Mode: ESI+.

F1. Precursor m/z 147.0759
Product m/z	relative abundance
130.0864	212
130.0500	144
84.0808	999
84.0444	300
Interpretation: The ion is C5H11N2O3+. RT = 0.3 min

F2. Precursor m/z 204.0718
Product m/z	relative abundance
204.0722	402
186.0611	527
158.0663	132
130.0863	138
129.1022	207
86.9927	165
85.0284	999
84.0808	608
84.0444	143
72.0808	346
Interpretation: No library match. No formula scored well. Precursor loses H2O to 186.0611, CH2O2 to 158.0663. RT = 0.4 min

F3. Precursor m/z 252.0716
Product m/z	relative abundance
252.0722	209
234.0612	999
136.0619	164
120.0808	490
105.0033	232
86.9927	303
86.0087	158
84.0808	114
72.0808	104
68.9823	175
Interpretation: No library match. No formula scored well. Precursor loses H2O to 234.0612. Low-mass fragments fit 136.0619 C5H6N5+. Commonly read as 136.0619 (protonated adenine), though other structures fit. RT = 0.6 min

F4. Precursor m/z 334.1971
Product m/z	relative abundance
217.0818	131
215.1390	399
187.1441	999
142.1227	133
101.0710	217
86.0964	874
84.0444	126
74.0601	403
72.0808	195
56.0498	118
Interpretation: Ion C14H28N3O6+, likely [M+H]+ of C14H27N3O6; structure open. Estimated probability 0.97. RT = 0.6 min.
Possible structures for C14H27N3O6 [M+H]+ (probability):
- Ile-Thr-Thr, CCC(C)C(N)C(=O)NC(C(=O)NC(C(=O)O)C(C)O)C(C)O 0.18
- none of these 0.82
Peak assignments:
- 56.0498 = C3H6N+
- 72.0808 = C4H10N+
- 74.0601 = C3H8NO+
- 84.0444 = C4H6NO+
- 86.0964 = C5H12N+
- 101.0710 = C4H9N2O+
- 142.1227 = C8H16NO+
- 187.1441 = C9H19N2O2+
- 215.1390 = C10H19N2O3+
- 217.0818 = C8H13N2O5+

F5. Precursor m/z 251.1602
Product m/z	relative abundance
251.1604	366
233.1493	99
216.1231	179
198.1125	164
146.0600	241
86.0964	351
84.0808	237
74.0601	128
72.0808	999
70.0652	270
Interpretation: Ion formula probably C10H23N2O5+. Estimated probability 0.89. RT = 0.8 min.
Peak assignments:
- 70.0652 = C4H8N+
- 72.0808 = C4H10N+
- 74.0601 = C3H8NO+
- 84.0808 = C5H10N+
- 86.0964 = C5H12N+
- 198.1125 = C10H16NO3+
- 216.1231 = C10H18NO4+
- 233.1493 = C10H21N2O4+
- 251.1604 = C10H23N2O5+ precursor

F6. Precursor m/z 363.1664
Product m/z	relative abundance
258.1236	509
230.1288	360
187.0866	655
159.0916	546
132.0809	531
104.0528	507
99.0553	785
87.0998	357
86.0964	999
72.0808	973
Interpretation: Ion formula probably C17H23N4O5+. Estimated probability 0.56. RT = 1.1 min.
Possible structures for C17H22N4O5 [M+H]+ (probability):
- CC(N)C(=O)NC(Cc1c[nH]c2ccccc12)C(=O)NC(CO)C(=O)O 0.15
- CC(NC(=O)C(N)Cc1c[nH]c2ccccc12)C(=O)NC(CO)C(=O)O 0.03
- none of these 0.82
Peak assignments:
- 72.0808 = C4H10N+
- 86.0964 = C5H12N+
- 99.0553 = C4H7N2O+
- 132.0809 = C9H10N+
- 159.0916 = C10H11N2+
- 187.0866 = C11H11N2O+
- 230.1288 = C13H16N3O+
- 258.1236 = C14H16N3O2+

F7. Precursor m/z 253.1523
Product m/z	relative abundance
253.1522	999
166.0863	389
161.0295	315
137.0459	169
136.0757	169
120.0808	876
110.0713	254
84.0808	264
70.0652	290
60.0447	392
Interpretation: Ion formula probably C11H22N2NaO3+. Likely class: Carboxylic acids and derivatives. Estimated probability 0.69. RT = 1.2 min.
Peak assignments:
- 60.0447 = C2H6NO+
- 70.0652 = C4H8N+
- 84.0808 = C5H10N+
- 120.0808 = C8H10N+
- 136.0757 = C8H10NO+
- 166.0863 = C9H12NO2+
- 253.1522 = C11H22N2NaO3+ precursor

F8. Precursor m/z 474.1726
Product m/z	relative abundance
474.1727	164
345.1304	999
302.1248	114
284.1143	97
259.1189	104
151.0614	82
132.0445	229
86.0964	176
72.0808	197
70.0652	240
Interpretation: [M+H]+ of C20H23N7O7; a weak lead is Folinic acid, Nc1nc(=O)c2c([nH]1)NCC(CNc1ccc(C(=O)NC(CCC(=O)O)C(=O)O)cc1)N2C=O or something close to it. Estimated probability 0.69. RT = 1.3 min.
Possible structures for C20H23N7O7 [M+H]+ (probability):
- Folinic acid, Nc1nc(=O)c2c([nH]1)NCC(CNc1ccc(C(=O)NC(CCC(=O)O)C(=O)O)cc1)N2C=O 0.34
- none of these 0.66
Peak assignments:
- 70.0652 = C4H8N+
- 72.0808 = C4H10N+
- 86.0964 = C5H12N+
- 132.0445 = C8H6NO+
- 151.0614 = C6H7N4O+
- 259.1189 = C13H15N4O2+
- 284.1143 = C14H14N5O2+
- 302.1248 = C14H16N5O3+
- 345.1304 = C15H17N6O4+
- 474.1727 = C20H24N7O7+ precursor

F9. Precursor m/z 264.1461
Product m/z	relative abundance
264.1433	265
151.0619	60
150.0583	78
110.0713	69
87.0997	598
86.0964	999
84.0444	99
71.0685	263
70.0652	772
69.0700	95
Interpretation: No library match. No formula scored well. Low-mass fragments fit 110.0713 C5H8N3+, 86.0964 C5H12N+, 84.0444 C4H6NO+, 70.0652 C4H8N+, 69.0700 C5H9+. Commonly read as 86.0964 (leucine or isoleucine immonium), 70.0652 (proline immonium), though other structures fit. RT = 1.4 min

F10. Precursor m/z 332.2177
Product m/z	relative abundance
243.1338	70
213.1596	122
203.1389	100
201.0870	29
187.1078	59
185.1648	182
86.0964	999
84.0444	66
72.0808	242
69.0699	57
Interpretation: Ion C15H30N3O5+, likely [M+H]+ of C15H29N3O5; structure open. Likely class: Polypeptides. Estimated probability 0.98. RT = 1.4 min.
Possible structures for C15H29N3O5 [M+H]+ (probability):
- Ile-Ile-Ser, CCC(C)C(N)C(=O)NC(C(=O)NC(CO)C(=O)O)C(C)CC 0.09
- Ile-Leu-Ser, CCC(C)C(N)C(=O)NC(CC(C)C)C(=O)NC(CO)C(=O)O 0.08
- Leu-Ile-Ser, CCC(C)C(NC(=O)C(N)CC(C)C)C(=O)NC(CO)C(=O)O 0.07
- Leu-Leu-Ser, CC(C)CC(N)C(=O)NC(CC(C)C)C(=O)NC(CO)C(=O)O 0.05
- none of these 0.71
Peak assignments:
- 69.0699 = C5H9+
- 72.0808 = C4H10N+
- 84.0444 = C4H6NO+
- 86.0964 = C5H12N+
- 185.1648 = C10H21N2O+
- 187.1078 = C8H15N2O3+
- 203.1389 = C9H19N2O3+
- 213.1596 = C11H21N2O2+
- 243.1338 = C11H19N2O4+

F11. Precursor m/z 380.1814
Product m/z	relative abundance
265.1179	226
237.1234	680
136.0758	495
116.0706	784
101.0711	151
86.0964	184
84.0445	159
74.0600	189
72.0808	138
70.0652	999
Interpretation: [M+H]+ of C18H25N3O6; a weak lead is Thr-Tyr-Pro, CC(O)C(N)C(=O)NC(Cc1ccc(O)cc1)C(=O)N1CCCC1C(=O)O or something close to it. Likely class: Carboxylic acids and derivatives. Estimated probability 0.51. RT = 1.5 min.
Possible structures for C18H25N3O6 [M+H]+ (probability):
- Thr-Tyr-Pro, CC(O)C(N)C(=O)NC(Cc1ccc(O)cc1)C(=O)N1CCCC1C(=O)O 0.18
- Tyr-Thr-Pro, CC(O)C(NC(=O)C(N)Cc1ccc(O)cc1)C(=O)N1CCCC1C(=O)O 0.07
- none of these 0.75
Peak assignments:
- 70.0652 = C4H8N+
- 72.0808 = C4H10N+
- 74.0600 = C3H8NO+
- 84.0445 = C4H6NO+
- 86.0964 = C5H12N+
- 101.0711 = C4H9N2O+
- 116.0706 = C5H10NO2+
- 136.0758 = C8H10NO+
- 237.1234 = C12H17N2O3+
- 265.1179 = C13H17N2O4+

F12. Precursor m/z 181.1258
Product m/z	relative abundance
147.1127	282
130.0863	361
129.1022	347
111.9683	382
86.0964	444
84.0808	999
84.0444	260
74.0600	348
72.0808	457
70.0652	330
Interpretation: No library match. No formula scored well. RT = 1.7 min

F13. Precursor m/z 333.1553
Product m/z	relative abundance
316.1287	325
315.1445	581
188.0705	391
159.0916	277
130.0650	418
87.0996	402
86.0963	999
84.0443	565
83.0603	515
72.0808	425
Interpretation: [M+H]+ of C16H20N4O4; a weak lead is Glutaminyl-tryptophan, NC(=O)CCC(N)C(=O)NC(Cc1c[nH]c2ccccc12)C(=O)O or something close to it. Likely class: Carboxylic acids and derivatives. Estimated probability 0.67. RT = 1.8 min.
Possible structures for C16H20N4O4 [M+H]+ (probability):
- Glutaminyl-tryptophan, NC(=O)CCC(N)C(=O)NC(Cc1c[nH]c2ccccc12)C(=O)O 0.67
- NC(=O)C(N)CCC(=O)NC(Cc1c[nH]c2ccccc12)C(=O)O 0.04
- none of these 0.29
Peak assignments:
- 72.0808 = C4H10N+
- 83.0603 = C4H7N2+
- 84.0443 = C4H6NO+
- 86.0963 = C5H12N+
- 130.0650 = C9H8N+
- 159.0916 = C10H11N2+
- 188.0705 = C11H10NO2+
- 315.1445 = C16H19N4O3+
- 316.1287 = C16H18N3O4+

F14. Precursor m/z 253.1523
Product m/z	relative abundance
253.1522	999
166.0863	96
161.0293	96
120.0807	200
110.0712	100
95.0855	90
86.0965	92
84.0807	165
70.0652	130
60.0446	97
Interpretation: Ion formula probably C11H22N2NaO3+. Likely class: Carboxylic acids and derivatives. Estimated probability 0.69. RT = 1.8 min.
Peak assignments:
- 60.0446 = C2H6NO+
- 70.0652 = C4H8N+
- 84.0807 = C5H10N+
- 86.0965 = C5H12N+
- 95.0855 = C7H11+
- 120.0807 = C8H10N+
- 166.0863 = C9H12NO2+
- 253.1522 = C11H22N2NaO3+ precursor

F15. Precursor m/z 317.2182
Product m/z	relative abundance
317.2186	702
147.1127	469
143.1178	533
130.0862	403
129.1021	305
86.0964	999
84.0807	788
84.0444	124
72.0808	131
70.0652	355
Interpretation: [M+H]+ of C14H28N4O4; a weak lead is isoleucylglycyllysine, CCC(C)C(N)C(=O)NCC(=O)NC(CCCCN)C(=O)O or something close to it. Likely class: Polypeptides. Estimated probability 0.51. RT = 2.0 min.
Possible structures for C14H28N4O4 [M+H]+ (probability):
- leucylglycyllysine, CC(C)CC(N)C(=O)NCC(=O)NC(CCCCN)C(=O)O 0.09
- isoleucylglycyllysine, CCC(C)C(N)C(=O)NCC(=O)NC(CCCCN)C(=O)O 0.07
- glycylisoleucyllysine, CCC(C)C(NC(=O)CN)C(=O)NC(CCCCN)C(=O)O 0.04
- none of these 0.80
Peak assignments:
- 70.0652 = C4H8N+
- 72.0808 = C4H10N+
- 84.0444 = C4H6NO+
- 84.0807 = C5H10N+
- 86.0964 = C5H12N+
- 129.1021 = C6H13N2O+
- 130.0862 = C6H12NO2+
- 143.1178 = C7H15N2O+
- 147.1127 = C6H15N2O2+
- 317.2186 = C14H29N4O4+ precursor

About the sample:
Organism: Mus musculus
Instrument: Q Exactive
Time: 89 days post infection
Material: small intestine contents
Method: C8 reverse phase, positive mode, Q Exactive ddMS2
Treatment: Trypanosoma cruzi infection
Study: Mice GIMap Small-Intestine Positive
